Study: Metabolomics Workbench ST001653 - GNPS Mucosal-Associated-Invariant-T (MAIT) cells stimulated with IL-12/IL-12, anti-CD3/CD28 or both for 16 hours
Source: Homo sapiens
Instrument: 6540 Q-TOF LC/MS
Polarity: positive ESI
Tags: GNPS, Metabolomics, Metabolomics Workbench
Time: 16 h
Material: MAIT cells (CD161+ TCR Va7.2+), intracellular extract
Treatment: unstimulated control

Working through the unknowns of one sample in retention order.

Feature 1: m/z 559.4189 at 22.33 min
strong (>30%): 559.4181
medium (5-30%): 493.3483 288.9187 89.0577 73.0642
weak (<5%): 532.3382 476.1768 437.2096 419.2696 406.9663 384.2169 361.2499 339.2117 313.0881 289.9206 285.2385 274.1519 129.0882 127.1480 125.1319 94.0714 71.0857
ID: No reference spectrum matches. No confident formula.

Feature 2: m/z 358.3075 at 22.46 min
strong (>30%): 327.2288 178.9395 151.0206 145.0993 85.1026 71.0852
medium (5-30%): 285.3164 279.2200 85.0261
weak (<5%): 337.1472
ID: Ion formula C22H41NNaO+; adduct and structure open. Another ion of the same compound would help confirm this.

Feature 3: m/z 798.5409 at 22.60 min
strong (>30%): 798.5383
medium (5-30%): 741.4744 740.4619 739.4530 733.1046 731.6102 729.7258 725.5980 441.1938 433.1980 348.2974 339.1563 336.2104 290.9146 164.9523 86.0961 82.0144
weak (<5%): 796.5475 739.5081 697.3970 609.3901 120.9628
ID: Ion formula probably C42H82KNO8P+. A better scan would help confirm this.
